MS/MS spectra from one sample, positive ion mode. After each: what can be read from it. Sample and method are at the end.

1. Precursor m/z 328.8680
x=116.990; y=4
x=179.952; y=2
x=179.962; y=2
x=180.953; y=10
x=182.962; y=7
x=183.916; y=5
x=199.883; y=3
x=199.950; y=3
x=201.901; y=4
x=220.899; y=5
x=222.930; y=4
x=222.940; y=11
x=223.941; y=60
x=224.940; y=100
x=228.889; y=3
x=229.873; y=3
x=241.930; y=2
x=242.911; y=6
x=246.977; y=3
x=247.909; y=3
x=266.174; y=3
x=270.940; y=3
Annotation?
Reads as inorganic or metal-containing ion. Elutes at 0.3 min.

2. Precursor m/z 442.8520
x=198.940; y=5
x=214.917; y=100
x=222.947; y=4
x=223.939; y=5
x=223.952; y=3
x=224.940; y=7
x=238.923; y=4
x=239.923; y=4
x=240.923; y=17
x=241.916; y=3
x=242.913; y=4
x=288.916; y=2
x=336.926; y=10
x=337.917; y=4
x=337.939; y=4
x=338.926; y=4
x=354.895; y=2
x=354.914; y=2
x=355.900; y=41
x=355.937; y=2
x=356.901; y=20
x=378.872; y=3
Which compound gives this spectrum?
Reads as inorganic or metal-containing ion. Elutes at 0.4 min.

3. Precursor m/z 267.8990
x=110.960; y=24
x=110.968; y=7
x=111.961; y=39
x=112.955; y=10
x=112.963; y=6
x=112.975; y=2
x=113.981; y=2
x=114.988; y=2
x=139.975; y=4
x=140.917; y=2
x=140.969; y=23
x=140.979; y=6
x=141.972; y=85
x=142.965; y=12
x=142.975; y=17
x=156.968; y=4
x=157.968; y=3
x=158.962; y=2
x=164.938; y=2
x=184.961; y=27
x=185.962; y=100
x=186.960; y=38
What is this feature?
Reads as inorganic or metal-containing ion. Elutes at 0.4 min.

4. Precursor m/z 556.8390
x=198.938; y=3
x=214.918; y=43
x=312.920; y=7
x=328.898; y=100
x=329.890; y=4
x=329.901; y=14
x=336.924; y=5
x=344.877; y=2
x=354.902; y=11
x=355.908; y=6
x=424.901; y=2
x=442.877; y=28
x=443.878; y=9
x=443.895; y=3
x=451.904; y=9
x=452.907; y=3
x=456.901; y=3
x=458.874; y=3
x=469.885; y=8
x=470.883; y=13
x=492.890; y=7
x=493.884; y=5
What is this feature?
Reads as inorganic or metal-containing ion. Elutes at 0.4 min.

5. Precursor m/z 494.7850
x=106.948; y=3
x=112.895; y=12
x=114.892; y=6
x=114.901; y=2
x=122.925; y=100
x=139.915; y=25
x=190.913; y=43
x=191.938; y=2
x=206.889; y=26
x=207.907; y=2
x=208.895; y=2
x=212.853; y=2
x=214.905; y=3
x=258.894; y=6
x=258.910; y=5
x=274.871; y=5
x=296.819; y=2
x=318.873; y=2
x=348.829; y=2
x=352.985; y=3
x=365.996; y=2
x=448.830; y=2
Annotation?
Reads as inorganic or metal-containing ion. Elutes at 0.4 min.

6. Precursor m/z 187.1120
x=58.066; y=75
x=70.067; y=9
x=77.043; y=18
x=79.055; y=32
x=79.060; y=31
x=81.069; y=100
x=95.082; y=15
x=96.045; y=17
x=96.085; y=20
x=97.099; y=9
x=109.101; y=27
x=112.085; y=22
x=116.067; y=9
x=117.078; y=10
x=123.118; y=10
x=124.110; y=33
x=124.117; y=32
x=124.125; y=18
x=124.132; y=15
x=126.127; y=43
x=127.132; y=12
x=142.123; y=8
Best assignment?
Best ion formula, uncertain: C13H15O+. The call may need more than this one scan. Some main peaks are unassigned, so the spectrum may be mixed. Elutes at 0.5 min.

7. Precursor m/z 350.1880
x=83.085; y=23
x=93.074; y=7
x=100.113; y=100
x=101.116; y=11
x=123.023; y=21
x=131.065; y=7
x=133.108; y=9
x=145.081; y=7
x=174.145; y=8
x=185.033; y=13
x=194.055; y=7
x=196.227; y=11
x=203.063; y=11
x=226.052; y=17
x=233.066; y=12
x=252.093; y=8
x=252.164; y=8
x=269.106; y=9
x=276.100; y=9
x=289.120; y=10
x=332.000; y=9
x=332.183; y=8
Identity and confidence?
Best ion formula, uncertain: C21H24N3O2+. A better scan would help confirm this. Elutes at 2.7 min.
Assigned peaks: 289.120: C20H17O2+ loss of CH7N3 | 276.100: C18H14NO2+ loss of C3H10N2 | 269.106: C19H13N2+ loss of C2H11NO2 | 100.113: C6H14N+ | 83.085: C6H11+

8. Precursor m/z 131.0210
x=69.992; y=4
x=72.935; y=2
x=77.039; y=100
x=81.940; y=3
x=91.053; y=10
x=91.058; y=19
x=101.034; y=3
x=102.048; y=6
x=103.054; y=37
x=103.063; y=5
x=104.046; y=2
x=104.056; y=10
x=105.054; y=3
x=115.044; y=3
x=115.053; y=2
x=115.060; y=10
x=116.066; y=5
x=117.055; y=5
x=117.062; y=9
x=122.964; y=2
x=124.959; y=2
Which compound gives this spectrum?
Best ion formula, uncertain: C2H3N4O3+. Some main peaks are unassigned, so the spectrum may be mixed. Elutes at 3.5 min.

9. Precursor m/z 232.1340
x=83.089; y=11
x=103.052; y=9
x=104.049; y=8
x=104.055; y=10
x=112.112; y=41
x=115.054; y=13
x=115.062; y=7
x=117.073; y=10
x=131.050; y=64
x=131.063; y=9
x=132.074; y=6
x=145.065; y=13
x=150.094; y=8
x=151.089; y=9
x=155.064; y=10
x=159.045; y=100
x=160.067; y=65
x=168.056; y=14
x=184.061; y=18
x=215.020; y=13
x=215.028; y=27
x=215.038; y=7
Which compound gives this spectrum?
Best ion formula, uncertain: C14H18NO2+. Elutes at 4.4 min.
Assigned peaks: 159.045: C10H7O2+ loss of C4H11N | 145.065: C10H9O+ loss of C4H9NO | 131.050: C9H7O+ | 115.054: C9H7+ | 112.112: C7H14N+ | 104.049: C7H6N+

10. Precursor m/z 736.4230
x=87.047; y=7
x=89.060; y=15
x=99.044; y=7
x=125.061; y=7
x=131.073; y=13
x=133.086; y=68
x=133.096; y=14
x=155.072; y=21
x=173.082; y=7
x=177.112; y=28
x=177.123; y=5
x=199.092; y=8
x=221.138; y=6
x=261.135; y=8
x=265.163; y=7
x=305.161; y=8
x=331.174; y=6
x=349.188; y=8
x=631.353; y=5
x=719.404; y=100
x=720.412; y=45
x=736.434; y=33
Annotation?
Best ion formula, uncertain: C32H66NO17+. Elutes at 4.7 min.
Assigned peaks: 736.434: C32H66NO17+ (precursor) | 719.404: C32H63O17+ loss of NH3 | 631.353: C28H55O15+ | 331.174: C16H27O7+ | 305.161: C14H25O7+ | 265.163: C12H25O6+ | 221.138: C10H21O5+ | 177.112: C8H17O4+ | 173.082: C8H13O4+ | 155.072: C8H11O3+ | 133.086: C6H13O3+ | 125.061: C7H9O2+ | 99.044: C5H7O2+ | 89.060: C4H9O2+

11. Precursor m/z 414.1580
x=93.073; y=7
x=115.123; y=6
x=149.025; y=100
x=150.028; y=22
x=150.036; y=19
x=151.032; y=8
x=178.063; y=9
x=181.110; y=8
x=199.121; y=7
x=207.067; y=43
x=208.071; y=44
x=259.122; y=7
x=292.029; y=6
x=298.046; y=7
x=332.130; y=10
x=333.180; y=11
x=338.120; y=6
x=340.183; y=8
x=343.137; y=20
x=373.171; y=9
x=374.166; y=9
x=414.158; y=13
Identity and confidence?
Best ion formula, uncertain: C22H25ClN3O3+. Elutes at 5.8 min.
Structure candidates for C22H24ClN3O3 [M+H]+, most likely first: CCCN(Cc1nc2ccc(Cl)cc2n1CCC)C(=O)c1ccc2c(c1)OCO2 (0.15) | not listed (0.85)
Assigned peaks: 414.158: C22H25ClN3O3+ (precursor) | 208.071: C9H10N3O3+ | 207.067: C11H12ClN2+ | 115.123: C6H15N2+

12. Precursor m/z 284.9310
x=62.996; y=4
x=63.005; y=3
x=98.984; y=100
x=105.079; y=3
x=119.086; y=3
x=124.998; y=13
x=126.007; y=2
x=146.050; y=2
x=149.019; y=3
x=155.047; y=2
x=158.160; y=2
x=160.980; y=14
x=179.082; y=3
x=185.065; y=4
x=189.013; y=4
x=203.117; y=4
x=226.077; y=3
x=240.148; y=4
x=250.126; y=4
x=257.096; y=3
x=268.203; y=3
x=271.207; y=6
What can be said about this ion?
Reads as inorganic or metal-containing ion. Elutes at 5.9 min.

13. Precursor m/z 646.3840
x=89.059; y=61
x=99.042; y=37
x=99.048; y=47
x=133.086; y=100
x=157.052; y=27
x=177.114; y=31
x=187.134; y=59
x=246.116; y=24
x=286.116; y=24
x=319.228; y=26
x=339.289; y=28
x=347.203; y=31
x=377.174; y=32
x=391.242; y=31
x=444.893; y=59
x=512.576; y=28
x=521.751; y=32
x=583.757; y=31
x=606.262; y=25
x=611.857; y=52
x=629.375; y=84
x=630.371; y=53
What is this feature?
Best ion formula, uncertain: C32H56NO12+. The call may need more than this one scan. Elutes at 6.3 min.

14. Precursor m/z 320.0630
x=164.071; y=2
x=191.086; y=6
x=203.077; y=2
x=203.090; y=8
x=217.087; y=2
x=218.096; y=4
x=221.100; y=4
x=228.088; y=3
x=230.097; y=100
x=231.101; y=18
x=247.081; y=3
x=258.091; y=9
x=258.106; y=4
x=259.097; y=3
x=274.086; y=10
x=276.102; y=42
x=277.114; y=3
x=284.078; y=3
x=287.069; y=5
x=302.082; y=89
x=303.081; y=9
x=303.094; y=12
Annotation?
Reads as metal adduct ion. Elutes at 6.7 min.

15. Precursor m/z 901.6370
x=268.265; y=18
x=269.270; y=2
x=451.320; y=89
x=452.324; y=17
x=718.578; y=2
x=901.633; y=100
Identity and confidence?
Best ion formula, uncertain: C44H93N4O10S2+. Elutes at 8.1 min.
Assigned peaks: 901.633: C44H93N4O10S2+ (precursor) | 268.265: C17H34NO+

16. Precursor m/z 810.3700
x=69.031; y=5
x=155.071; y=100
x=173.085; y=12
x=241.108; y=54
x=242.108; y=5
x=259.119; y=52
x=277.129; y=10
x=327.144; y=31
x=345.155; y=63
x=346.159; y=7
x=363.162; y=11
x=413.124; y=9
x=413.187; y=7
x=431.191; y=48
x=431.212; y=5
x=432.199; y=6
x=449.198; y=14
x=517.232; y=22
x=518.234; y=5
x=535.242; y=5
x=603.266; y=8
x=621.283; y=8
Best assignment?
[M+NH4]+ of C36H56O19, probably CC(O)CC(=O)OC(C)CC(=O)OC(C)CC(=O)OC(C)CC(=O)OC(C)CC(=O)OC(C)CC(=O)OC(C)CC(=O)OC(C)CC(=O)OC(C)CC(=O)O. Elutes at 8.1 min.
Structure candidates for C36H56O19 [M+NH4]+, most likely first: CC(O)CC(=O)OC(C)CC(=O)OC(C)CC(=O)OC(C)CC(=O)OC(C)CC(=O)OC(C)CC(=O)OC(C)CC(=O)OC(C)CC(=O)OC(C)CC(=O)O (0.70) | not listed (0.30)
Assigned peaks: 603.266: C28H43O14+ | 535.242: C24H39O13+ | 517.232: C24H37O12+ | 449.198: C20H33O11+ | 431.212: C17H35O12+ | 431.191: C20H31O10+ | 413.187: C31H25O+ | 413.124: C22H21O8+ | 345.155: C16H25O8+ | 327.144: C16H23O7+ | 277.129: C12H21O7+ | 259.119: C12H19O6+ | 241.108: C12H17O5+ | 155.071: C8H11O3+

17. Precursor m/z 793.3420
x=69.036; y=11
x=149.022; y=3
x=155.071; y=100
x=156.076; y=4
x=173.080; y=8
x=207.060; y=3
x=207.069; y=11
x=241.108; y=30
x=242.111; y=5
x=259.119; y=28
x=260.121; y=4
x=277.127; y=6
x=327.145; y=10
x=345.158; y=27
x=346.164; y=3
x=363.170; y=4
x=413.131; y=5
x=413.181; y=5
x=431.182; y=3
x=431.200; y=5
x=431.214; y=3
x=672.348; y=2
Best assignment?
Tentatively CC(O)CC(=O)OC(C)CC(=O)OC(C)CC(=O)OC(C)CC(=O)OC(C)CC(=O)OC(C)CC(=O)OC(C)CC(=O)OC(C)CC(=O)OC(C)CC(=O)O (C36H56O19, [M+H]+). Elutes at 8.1 min.
Structure candidates for C36H56O19 [M+H]+, most likely first: CC(O)CC(=O)OC(C)CC(=O)OC(C)CC(=O)OC(C)CC(=O)OC(C)CC(=O)OC(C)CC(=O)OC(C)CC(=O)OC(C)CC(=O)OC(C)CC(=O)O (0.67) | not listed (0.33)
Assigned peaks: 431.200: C31H27O2+ | 413.181: C20H29O9+ | 345.158: C16H25O8+ | 327.145: C16H23O7+ | 277.127: C12H21O7+ | 259.119: C12H19O6+ | 241.108: C12H17O5+ | 173.080: C8H13O4+ | 155.071: C8H11O3+

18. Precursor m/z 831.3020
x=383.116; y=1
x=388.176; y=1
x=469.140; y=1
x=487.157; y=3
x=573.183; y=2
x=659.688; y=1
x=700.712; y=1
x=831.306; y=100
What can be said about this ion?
Tentatively CC(O)CC(=O)OC(C)CC(=O)OC(C)CC(=O)OC(C)CC(=O)OC(C)CC(=O)OC(C)CC(=O)OC(C)CC(=O)OC(C)CC(=O)OC(C)CC(=O)O (C36H56O19, [M+K]+). This ion alone may not settle the call. Elutes at 8.1 min.
Assigned peaks: 831.306: C36H56KO19+ (precursor) | 487.157: C20H32KO11+ | 469.140: C14H29O17+

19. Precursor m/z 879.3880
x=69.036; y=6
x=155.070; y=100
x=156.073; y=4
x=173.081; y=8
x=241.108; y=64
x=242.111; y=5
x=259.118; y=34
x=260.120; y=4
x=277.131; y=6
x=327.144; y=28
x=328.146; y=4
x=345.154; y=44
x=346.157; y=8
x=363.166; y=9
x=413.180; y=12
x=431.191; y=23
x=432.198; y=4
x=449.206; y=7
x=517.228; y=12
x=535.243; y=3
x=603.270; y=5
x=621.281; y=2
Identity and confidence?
[M+H]+ of C40H62O21, probably CC(O)CC(=O)OC(C)CC(=O)OC(C)CC(=O)OC(C)CC(=O)OC(C)CC(=O)OC(C)CC(=O)OC(C)CC(=O)OC(C)CC(=O)OC(C)CC(=O)OC(C)CC(=O)O. Class: Carboxylic acids and derivatives. Elutes at 8.5 min.
Structure candidates for C40H62O21 [M+H]+, most likely first: CC(O)CC(=O)OC(C)CC(=O)OC(C)CC(=O)OC(C)CC(=O)OC(C)CC(=O)OC(C)CC(=O)OC(C)CC(=O)OC(C)CC(=O)OC(C)CC(=O)OC(C)CC(=O)O (0.72) | not listed (0.28)
Assigned peaks: 603.270: C28H43O14+ | 517.228: C24H37O12+ | 449.206: C20H33O11+ | 431.191: C20H31O10+ | 413.180: C20H29O9+ | 363.166: C16H27O9+ | 345.154: C16H25O8+ | 327.144: C16H23O7+ | 259.118: C12H19O6+ | 241.108: C12H17O5+ | 173.081: C8H13O4+ | 155.070: C8H11O3+

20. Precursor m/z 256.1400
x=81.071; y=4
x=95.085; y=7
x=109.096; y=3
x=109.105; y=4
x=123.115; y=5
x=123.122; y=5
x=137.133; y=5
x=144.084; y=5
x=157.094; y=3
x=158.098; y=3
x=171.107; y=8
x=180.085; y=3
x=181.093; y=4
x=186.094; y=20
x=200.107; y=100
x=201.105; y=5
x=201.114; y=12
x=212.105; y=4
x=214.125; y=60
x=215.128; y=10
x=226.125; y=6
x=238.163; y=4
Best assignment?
Likely calcium adduct ion: CaC12H26NS+. Elutes at 8.5 min.

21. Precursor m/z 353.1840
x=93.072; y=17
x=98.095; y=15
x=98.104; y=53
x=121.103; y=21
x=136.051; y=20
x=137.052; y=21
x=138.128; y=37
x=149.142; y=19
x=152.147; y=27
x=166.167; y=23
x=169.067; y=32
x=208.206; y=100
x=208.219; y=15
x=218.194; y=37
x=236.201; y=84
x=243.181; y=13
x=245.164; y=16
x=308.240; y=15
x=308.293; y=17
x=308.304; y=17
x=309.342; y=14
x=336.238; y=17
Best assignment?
Best ion formula, uncertain: C21H25N2O3+. A better scan would help confirm this. Some main peaks are unassigned, so the spectrum may be mixed. Elutes at 9.2 min.

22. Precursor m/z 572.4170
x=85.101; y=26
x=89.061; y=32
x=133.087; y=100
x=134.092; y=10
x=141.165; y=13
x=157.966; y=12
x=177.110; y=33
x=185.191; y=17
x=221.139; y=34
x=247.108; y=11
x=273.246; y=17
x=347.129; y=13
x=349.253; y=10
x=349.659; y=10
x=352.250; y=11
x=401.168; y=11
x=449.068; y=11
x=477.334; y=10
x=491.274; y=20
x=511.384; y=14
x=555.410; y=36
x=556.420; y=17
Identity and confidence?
Best ion formula, uncertain: C31H58NO8+. Elutes at 9.3 min.
Assigned peaks: 352.250: C20H34NO4+ | 185.191: C12H25O+ | 141.165: C10H21+ | 85.101: C6H13+

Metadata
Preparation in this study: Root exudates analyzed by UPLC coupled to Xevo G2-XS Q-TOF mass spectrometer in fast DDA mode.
Run type: pooled QC
Data set: CoverCrop RootExudates LCMS/MS DDA
Accession: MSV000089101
